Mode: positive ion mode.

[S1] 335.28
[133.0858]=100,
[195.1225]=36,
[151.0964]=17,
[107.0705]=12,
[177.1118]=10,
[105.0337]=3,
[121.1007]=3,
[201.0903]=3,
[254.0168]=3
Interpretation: By mass alone: 133.0858 C6H13O3+, 107.0705 C4H11O3+. No formula scored well. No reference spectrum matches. Observed at 317 s.

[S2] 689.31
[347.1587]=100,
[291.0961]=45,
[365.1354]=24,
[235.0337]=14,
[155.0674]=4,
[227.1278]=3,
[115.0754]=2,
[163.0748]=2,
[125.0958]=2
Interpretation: No formula scored well. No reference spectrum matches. Observed at 319 s.

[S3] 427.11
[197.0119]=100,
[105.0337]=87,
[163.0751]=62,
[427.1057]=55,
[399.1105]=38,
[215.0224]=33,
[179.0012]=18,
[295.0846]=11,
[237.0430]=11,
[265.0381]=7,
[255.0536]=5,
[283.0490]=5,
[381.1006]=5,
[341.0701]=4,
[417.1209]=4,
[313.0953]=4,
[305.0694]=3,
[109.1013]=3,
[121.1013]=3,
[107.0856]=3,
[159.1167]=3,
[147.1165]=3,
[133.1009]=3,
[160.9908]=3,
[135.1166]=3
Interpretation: No formula scored well. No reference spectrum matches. Observed at 320 s.

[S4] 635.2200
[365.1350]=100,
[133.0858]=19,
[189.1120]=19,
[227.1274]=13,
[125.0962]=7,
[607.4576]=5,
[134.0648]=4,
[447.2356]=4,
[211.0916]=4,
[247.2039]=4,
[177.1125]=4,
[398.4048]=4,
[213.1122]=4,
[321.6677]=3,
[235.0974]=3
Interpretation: By mass alone: 133.0858 C6H13O3+, 125.0962 C8H13O+. No formula scored well. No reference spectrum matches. Observed at 321 s.

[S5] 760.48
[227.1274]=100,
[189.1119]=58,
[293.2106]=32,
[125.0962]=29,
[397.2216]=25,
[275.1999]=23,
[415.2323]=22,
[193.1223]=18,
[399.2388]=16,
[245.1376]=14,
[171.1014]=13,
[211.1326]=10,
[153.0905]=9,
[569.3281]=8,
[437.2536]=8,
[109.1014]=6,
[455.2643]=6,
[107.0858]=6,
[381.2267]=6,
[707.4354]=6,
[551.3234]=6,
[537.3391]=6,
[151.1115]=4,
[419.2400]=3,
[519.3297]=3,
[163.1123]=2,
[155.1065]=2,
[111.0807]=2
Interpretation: By mass alone: 171.1014 C9H15O3+, 125.0962 C8H13O+, 109.1014 C8H13+, 107.0858 C8H11+. No formula scored well. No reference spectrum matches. Observed at 322 s.

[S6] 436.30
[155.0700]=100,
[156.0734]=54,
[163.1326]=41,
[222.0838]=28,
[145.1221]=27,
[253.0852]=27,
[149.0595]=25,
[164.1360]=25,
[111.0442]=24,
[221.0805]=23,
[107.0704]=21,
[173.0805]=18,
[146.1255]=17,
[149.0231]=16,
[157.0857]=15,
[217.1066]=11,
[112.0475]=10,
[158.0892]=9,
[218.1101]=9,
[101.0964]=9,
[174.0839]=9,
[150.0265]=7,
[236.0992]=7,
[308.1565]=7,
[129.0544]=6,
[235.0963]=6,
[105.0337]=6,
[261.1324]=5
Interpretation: By mass alone: 163.1326 C8H19O3+, 157.0857 C8H13O3+, 155.0700 C8H11O3+, 145.1221 C8H17O2+, 129.0544 C6H9O3+, 111.0442 C6H7O2+, 107.0704 C4H11O3+, 101.0964 C6H13O+. No formula scored well. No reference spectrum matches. Observed at 322 s.

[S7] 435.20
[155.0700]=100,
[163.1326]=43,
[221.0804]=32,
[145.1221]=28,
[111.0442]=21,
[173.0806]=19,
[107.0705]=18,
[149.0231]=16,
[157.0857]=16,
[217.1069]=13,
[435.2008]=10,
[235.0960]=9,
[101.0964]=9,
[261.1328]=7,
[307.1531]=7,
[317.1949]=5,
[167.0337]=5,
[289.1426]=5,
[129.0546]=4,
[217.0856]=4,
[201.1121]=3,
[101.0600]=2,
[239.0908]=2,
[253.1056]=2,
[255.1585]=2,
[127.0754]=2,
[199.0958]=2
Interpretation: By mass alone: 163.1326 C8H19O3+, 157.0857 C8H13O3+, 155.0700 C8H11O3+, 145.1221 C8H17O2+, 111.0442 C6H7O2+, 107.0705 C4H11O3+, 101.0964 C6H13O+. No formula scored well. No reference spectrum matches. Observed at 323 s.

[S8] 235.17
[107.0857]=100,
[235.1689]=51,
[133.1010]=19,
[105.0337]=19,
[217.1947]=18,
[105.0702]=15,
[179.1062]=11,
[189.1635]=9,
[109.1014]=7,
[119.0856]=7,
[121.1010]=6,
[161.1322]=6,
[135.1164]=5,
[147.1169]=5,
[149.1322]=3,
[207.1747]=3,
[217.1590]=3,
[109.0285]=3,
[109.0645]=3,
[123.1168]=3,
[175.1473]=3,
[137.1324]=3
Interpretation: By mass alone: 161.1322 C12H17+, 135.1164 C10H15+, 133.1010 C10H13+, 121.1010 C9H13+, 119.0856 C9H11+, 109.1014 C8H13+, 107.0857 C8H11+, 105.0702 C8H9+. No formula scored well. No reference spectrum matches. Observed at 323 s.

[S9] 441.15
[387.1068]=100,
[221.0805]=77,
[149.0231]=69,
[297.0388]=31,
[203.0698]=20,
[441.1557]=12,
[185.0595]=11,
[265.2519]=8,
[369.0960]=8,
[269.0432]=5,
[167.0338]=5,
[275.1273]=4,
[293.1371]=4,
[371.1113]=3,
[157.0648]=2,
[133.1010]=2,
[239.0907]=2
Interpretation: Possibly a dimer of the ion at 221.0805. No formula scored well. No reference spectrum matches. Observed at 323 s.

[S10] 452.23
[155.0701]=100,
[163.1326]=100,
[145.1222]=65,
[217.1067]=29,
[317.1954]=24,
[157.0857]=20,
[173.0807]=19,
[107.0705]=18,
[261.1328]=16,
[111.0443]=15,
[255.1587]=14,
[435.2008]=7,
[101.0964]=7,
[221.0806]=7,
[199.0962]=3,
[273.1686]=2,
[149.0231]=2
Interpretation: By mass alone: 163.1326 C8H19O3+, 157.0857 C8H13O3+, 155.0701 C8H11O3+, 145.1222 C8H17O2+, 111.0443 C6H7O2+, 107.0705 C4H11O3+, 101.0964 C6H13O+. No formula scored well. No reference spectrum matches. Observed at 323 s.

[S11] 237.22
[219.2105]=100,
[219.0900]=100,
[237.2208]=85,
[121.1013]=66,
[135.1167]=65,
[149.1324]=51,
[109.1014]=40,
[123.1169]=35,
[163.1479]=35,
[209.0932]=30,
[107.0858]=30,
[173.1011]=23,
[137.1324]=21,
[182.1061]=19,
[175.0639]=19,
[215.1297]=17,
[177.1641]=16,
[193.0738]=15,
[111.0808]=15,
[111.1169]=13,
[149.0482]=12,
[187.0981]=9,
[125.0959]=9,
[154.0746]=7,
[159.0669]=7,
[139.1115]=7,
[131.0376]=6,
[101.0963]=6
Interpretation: By mass alone: 163.1479 C12H19+, 149.1324 C11H17+, 139.1115 C9H15O+, 137.1324 C10H17+, 135.1167 C10H15+, 125.0959 C8H13O+, 123.1169 C9H15+, 121.1013 C9H13+, 111.1169 C8H15+, 111.0808 C7H11O+, 109.1014 C8H13+, 107.0858 C8H11+, 101.0963 C6H13O+. No formula scored well. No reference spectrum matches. Observed at 324 s.

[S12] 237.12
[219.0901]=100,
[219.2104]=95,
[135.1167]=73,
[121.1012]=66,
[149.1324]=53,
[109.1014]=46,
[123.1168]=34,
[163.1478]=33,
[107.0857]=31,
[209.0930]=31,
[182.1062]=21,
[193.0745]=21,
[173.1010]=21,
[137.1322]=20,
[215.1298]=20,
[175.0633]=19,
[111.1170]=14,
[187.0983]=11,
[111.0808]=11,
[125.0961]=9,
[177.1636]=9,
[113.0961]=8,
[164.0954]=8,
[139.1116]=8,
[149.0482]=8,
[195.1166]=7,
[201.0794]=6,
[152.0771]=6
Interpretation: By mass alone: 139.1116 C9H15O+, 125.0961 C8H13O+, 113.0961 C7H13O+, 111.1170 C8H15+, 111.0808 C7H11O+, 109.1014 C8H13+, 107.0857 C8H11+. No formula scored well. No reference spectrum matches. Observed at 324 s.

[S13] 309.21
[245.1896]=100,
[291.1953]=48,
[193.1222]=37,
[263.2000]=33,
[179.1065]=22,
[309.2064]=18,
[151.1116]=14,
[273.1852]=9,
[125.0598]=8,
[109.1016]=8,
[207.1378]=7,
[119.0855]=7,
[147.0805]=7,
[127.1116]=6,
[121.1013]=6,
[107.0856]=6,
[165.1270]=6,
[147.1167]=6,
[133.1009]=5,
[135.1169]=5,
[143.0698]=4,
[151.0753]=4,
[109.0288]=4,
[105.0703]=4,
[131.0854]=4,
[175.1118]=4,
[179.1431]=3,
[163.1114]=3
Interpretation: By mass alone: 147.1167 C11H15+, 121.1013 C9H13+, 119.0855 C9H11+, 109.1016 C8H13+, 107.0856 C8H11+. No formula scored well. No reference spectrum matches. Observed at 324 s.

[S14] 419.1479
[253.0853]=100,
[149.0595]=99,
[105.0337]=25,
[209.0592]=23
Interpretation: No formula scored well. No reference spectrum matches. Observed at 325 s.

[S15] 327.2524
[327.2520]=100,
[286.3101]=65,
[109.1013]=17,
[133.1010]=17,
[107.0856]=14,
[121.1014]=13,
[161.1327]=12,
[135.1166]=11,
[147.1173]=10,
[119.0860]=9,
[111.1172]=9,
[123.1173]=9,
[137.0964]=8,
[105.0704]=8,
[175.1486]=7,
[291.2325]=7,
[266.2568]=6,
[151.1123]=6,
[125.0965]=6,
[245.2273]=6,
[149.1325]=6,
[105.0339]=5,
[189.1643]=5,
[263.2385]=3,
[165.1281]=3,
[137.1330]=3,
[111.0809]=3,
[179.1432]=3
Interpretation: By mass alone: 151.1123 C10H15O+, 149.1325 C11H17+, 137.0964 C9H13O+, 135.1166 C10H15+, 125.0965 C8H13O+, 123.1173 C9H15+, 121.1014 C9H13+, 119.0860 C9H11+, 111.1172 C8H15+, 109.1013 C8H13+, 107.0856 C8H11+, 105.0704 C8H9+. No formula scored well. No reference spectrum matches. Observed at 325 s.

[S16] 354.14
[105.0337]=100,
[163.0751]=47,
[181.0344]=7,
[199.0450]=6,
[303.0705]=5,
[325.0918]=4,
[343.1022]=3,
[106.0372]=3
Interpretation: No formula scored well. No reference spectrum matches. Observed at 329 s.

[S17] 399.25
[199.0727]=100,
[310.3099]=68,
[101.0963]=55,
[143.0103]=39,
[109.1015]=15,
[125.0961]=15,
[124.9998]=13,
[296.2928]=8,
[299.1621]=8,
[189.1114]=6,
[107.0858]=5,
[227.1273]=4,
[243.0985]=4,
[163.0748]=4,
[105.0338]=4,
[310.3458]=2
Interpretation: By mass alone: 125.0961 C8H13O+, 109.1015 C8H13+, 107.0858 C8H11+, 101.0963 C6H13O+. No formula scored well. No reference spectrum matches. Observed at 331 s.

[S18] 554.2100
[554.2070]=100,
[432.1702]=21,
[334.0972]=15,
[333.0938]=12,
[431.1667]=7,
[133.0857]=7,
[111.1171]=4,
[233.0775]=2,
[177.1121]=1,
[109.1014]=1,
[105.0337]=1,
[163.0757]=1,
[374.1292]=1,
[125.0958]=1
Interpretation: By mass alone: 133.0857 C6H13O3+, 111.1171 C8H15+, 109.1014 C8H13+. No formula scored well. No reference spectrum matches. Observed at 331 s.

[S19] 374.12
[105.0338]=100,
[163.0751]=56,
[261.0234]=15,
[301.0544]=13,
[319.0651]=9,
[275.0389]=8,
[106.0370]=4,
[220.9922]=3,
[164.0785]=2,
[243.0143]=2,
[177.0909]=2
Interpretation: No formula scored well. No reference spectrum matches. Observed at 331 s.

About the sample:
Organisms in the study include: Homo sapiens, Felis catus
Acquired on: qExactive
Extract: 70% methanol swab extract
Method: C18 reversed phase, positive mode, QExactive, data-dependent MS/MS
Project: Fermentation Festival Samples GNPS
